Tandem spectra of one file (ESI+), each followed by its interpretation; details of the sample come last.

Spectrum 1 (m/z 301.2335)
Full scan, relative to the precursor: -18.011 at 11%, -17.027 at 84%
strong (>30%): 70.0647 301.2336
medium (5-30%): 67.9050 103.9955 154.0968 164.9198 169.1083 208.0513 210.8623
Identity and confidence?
Ion C13H29N6O2+, likely [M+H]+ of C13H28N6O2; structure open. This scan alone may not settle the call. Observed at 9.5 min. Energy setting: 35.
Peak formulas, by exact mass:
  m/z 301.2336 precursor
  m/z 169.1083 C7H13N4O+ loss of C6H16N2O
  m/z 154.0968 C7H12N3O+ loss of C6H17N3O
  m/z 70.0647 C4H8N+
Possible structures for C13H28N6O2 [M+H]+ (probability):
  CC(C)CCNC(=O)CNC(=O)C(N)CCCN=C(N)N (in silico), p=8%
  CCC(C)CNC(=O)CNC(=O)C(N)CCCN=C(N)N (in silico), p=7%
  other, p=85%

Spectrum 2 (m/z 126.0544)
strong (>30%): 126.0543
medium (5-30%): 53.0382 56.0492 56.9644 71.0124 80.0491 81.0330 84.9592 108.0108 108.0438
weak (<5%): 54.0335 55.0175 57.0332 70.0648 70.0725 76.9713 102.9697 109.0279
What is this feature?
Ion C6H8NO2+, likely [M+H]+ of C6H7NO2; structure open. The spectrum may be mixed. Observed at 9.5 min. Energy setting: 35.
Peak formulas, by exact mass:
  m/z 126.0543 precursor
  m/z 109.0279 C6H5O2+ loss of NH3
  m/z 108.0438 C6H6NO+ loss of H2O
  m/z 81.0330 C5H5O+ loss of CH3NO
  m/z 80.0491 C5H6N+ loss of CH2O2
  m/z 71.0124 C3H3O2+ loss of C3H5N
  m/z 70.0648 C4H8N+ loss of C2O2
  m/z 57.0332 C3H5O+ loss of C3H3NO
  m/z 56.0492 C3H6N+ loss of C3H2O2
  m/z 55.0175 C3H3O+ loss of C3H5NO
  m/z 54.0335 C3H4N+ loss of C3H4O2
  m/z 53.0382 C4H5+ loss of C2H3NO2
Possible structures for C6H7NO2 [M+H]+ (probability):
  2-methyl-4H-1,4-oxazepin-5-one, CC1=CNC(=O)C=CO1, p=5%
  5-hydroxy-2-methyl-3H-pyridin-4-one, CC1=NC=C(O)C(=O)C1, p=4%
  4-hydroxy-2-methyl-3H-pyridin-6-one, CC1=NC(=O)C=C(O)C1, p=3%
  other, p=88%

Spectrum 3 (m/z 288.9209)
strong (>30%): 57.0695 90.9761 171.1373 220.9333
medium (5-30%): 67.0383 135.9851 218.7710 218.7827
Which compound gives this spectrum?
No confident match or formula. Observed at 9.5 min. Energy setting: 35.

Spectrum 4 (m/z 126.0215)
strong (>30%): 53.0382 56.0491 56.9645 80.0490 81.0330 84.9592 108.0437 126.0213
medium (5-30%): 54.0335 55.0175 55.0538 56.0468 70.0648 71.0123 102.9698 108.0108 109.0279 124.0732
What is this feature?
Composition C2H8NO3S+; not identified further. The spectrum may be mixed. Observed at 9.5 min. Energy setting: 35.

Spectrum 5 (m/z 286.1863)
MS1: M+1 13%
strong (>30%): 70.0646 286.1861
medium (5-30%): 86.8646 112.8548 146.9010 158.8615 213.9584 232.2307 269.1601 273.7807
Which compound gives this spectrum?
Composition C12H24N5O3+; not identified further. This scan alone may not settle the call. Observed at 9.5 min. Energy setting: 35.

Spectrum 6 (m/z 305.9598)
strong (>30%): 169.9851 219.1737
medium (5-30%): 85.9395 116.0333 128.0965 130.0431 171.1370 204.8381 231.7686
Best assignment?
No confident match or formula. Observed at 9.5 min. Energy setting: 35.

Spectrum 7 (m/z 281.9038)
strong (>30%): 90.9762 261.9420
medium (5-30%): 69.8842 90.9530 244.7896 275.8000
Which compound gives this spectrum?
Reads as inorganic or metal-containing ion. Observed at 9.5 min. Energy setting: 35.

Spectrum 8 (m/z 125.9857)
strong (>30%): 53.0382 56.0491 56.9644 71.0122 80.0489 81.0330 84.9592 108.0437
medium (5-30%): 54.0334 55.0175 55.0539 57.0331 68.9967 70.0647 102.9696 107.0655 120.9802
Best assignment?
Unknown. The spectrum may be mixed. Observed at 9.5 min. Energy setting: 35.

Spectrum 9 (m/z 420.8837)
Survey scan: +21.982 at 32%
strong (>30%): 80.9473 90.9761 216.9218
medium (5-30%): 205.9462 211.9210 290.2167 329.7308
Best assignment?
Reads as inorganic or metal-containing ion. Observed at 9.5 min. Energy setting: 35.

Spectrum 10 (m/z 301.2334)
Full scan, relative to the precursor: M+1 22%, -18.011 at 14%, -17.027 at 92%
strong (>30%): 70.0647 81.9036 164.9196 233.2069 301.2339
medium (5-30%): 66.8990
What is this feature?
Composition C13H29N6O2+; not identified further. This scan alone may not settle the call. Observed at 9.6 min. Energy setting: 35.

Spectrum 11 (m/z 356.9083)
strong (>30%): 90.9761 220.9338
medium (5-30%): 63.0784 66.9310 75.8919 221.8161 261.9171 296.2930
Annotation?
Reads as inorganic or metal-containing ion. Observed at 9.6 min. Energy setting: 35.

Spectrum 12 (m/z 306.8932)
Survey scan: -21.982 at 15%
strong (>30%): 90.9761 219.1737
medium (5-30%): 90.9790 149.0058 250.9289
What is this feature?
Reads as inorganic or metal-containing ion. Observed at 9.6 min. Energy setting: 35.

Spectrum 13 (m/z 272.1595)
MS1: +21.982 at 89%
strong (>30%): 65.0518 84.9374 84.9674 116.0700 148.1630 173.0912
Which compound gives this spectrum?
Tentative composition C12H22N3O4+. Much of the strong signal is not assigned to this ion. Observed at 9.6 min. Energy setting: 35.

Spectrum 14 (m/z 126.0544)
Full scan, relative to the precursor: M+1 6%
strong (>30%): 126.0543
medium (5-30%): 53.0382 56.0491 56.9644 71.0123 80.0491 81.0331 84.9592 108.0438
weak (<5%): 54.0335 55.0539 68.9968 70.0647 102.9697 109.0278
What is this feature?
Ion C6H8NO2+, likely [M+H]+ of C6H7NO2; structure open. Observed at 9.6 min. Energy setting: 35.
Peak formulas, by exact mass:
  m/z 126.0543 precursor
  m/z 109.0278 C6H5O2+ loss of NH3
  m/z 108.0438 C6H6NO+ loss of H2O
  m/z 81.0331 C5H5O+ loss of CH3NO
  m/z 80.0491 C5H6N+ loss of CH2O2
  m/z 71.0123 C3H3O2+ loss of C3H5N
  m/z 70.0647 C4H8N+ loss of C2O2
  m/z 68.9968 C3HO2+ loss of C3H7N
  m/z 56.0491 C3H6N+ loss of C3H2O2
  m/z 55.0539 C4H7+ loss of C2HNO2
  m/z 54.0335 C3H4N+ loss of C3H4O2
  m/z 53.0382 C4H5+ loss of C2H3NO2
Possible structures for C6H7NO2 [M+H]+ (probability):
  7-methyl-4H-1,4-oxazepin-5-one, CC1=CC(=O)NC=CO1, p=9%
  2-methyl-4H-1,4-oxazepin-5-one, CC1=CNC(=O)C=CO1, p=6%
  Cc1occc(=O)c1N (in silico), p=4%
  2-methyl-1,4-oxazepin-6-ol, CC1=CN=CC(O)=CO1, p=3%
  Cc1c(N)occc1=O (in silico), p=3%
  other, p=75%

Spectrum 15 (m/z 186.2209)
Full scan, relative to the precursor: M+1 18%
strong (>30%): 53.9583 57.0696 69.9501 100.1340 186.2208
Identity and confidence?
Composition C12H28N+; not identified further. Observed at 9.6 min. Energy setting: 35.

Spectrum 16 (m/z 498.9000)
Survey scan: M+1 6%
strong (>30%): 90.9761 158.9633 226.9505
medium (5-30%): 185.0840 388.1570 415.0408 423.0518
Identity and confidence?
Probably not a sample metabolite as such: salt cluster ion, C7H3O10F6Na6+. Observed at 9.6 min. Energy setting: 35.

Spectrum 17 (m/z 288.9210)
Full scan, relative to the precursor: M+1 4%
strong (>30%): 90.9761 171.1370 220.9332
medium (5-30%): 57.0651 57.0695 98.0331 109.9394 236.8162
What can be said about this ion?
Not annotated. Observed at 9.6 min. Energy setting: 35.

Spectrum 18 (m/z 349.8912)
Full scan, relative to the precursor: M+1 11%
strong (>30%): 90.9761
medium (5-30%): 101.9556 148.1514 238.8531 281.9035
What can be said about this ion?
Reads as inorganic or metal-containing ion. Observed at 9.6 min. Energy setting: 35.

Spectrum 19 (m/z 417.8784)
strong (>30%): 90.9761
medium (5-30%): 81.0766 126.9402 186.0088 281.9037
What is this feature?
Reads as inorganic or metal-containing ion. Observed at 9.6 min. Energy setting: 35.

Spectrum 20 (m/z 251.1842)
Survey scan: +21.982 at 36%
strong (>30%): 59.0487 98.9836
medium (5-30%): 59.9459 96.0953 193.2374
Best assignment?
Tentative composition C12H27O5+. Observed at 9.6 min. Energy setting: 35.
Peak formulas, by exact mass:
  m/z 59.0487 C3H7O+ loss of C9H20O4
Possible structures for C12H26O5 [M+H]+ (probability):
  Tetrapropylene glycol, CC(O)COC(C)COC(C)COC(C)CO, p=40%
  other, p=60%

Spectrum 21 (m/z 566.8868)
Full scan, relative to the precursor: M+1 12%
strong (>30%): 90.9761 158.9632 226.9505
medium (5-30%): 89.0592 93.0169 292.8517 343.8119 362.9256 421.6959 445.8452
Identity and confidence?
Reads as inorganic or metal-containing ion. Observed at 9.6 min. Energy setting: 35.

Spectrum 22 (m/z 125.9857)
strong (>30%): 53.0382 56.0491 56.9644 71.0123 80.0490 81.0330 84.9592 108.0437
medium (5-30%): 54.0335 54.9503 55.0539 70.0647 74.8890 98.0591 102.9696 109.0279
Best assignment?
No annotation. The spectrum may be mixed. Observed at 9.6 min. Energy setting: 35.

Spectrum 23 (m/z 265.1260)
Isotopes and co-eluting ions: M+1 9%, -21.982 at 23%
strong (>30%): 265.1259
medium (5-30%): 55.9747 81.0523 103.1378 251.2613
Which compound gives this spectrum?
Tentative composition C10H18N4NaO3+. This scan alone may not settle the call. Observed at 9.6 min. Energy setting: 35.

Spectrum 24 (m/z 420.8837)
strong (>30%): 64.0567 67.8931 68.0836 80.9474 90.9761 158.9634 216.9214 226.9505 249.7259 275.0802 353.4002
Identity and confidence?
Reads as inorganic or metal-containing ion. The spectrum may be mixed. Observed at 9.6 min. Energy setting: 35.

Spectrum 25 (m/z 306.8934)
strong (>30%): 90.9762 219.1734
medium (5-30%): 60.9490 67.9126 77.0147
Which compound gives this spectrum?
Reads as inorganic or metal-containing ion. Observed at 9.6 min. Energy setting: 35.

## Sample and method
Organism: Homo sapiens
Mass spectrometer: Obitrap ID-X Tribrid
Sample: decomposition stage: Fresh; material: tibial bone; method: HILIC, positive ESI, metabolomics; time: 2-10 days (fresh, pre-placement); clinical group: deceased body donor
Dataset: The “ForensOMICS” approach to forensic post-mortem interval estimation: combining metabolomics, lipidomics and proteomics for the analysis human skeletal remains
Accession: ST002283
